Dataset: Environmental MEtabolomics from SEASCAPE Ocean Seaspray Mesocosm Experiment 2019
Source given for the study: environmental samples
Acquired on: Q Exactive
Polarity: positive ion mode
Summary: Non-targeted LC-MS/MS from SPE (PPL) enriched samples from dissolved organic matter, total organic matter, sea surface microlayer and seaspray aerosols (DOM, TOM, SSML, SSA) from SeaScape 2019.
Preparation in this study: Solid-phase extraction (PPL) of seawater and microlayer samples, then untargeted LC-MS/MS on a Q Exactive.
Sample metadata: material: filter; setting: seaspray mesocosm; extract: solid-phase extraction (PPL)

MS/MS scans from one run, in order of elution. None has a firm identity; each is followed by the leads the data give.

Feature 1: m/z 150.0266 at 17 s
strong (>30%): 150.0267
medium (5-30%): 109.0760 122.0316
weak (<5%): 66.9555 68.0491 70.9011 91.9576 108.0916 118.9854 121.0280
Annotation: Mass differences fit CO to 122.0316.

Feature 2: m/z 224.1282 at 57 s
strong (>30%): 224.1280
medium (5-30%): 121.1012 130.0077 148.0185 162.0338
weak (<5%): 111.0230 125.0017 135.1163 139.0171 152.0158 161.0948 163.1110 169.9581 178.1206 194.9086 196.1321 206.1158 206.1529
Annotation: Tentative composition C12H18NO3+. This ion alone may not settle the call.

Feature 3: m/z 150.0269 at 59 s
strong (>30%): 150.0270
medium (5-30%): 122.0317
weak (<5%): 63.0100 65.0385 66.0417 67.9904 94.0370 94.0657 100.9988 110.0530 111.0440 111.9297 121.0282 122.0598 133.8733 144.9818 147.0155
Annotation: Mass differences fit CO to 122.0317. Fragments with one fitting formula: 111.0440 C6H7O2+.

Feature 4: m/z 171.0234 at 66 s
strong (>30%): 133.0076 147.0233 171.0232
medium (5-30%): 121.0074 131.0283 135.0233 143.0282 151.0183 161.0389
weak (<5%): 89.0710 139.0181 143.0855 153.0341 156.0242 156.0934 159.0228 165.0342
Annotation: Mass differences fit HF to 151.0183, CO to 143.0282.

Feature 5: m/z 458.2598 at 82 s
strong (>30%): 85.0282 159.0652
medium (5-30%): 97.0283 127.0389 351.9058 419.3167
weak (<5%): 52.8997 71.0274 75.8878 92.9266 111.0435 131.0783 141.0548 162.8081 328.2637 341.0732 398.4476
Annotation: Ranked ion formulas (unconfirmed): C19H40NO11+, score 0.66. The first would be C19H36O11 as [M+NH4]+. Assuming C19H40NO11+: assigned ions: 159.0652 C7H11O4+, 141.0548 C7H9O3+, 127.0389 C6H7O3+, 111.0435 C6H7O2+, 97.0283 C5H5O2+, 85.0282 C4H5O2+.

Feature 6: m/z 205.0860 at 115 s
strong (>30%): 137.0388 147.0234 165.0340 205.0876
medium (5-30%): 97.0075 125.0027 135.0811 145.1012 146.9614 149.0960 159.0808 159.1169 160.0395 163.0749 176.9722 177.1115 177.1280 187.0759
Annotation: Tentative composition C12H13O3+.

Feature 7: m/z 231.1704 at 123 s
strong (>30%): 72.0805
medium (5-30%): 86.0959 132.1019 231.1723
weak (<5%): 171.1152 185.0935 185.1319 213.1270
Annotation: Tentative composition C11H23N2O3+. This spectrum alone may not be enough to confirm it. Estimated probability 0.82.
Peak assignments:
- 231.1723 C11H23N2O3+ precursor
- 132.1019 C6H14NO2+ (loss of C5H9NO)
- 86.0959 C5H12N+
- 72.0805 C4H10N+

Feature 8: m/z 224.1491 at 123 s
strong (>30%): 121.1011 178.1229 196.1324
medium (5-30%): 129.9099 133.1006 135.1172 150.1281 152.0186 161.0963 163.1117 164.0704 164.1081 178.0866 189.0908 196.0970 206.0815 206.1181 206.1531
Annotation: Unknown.
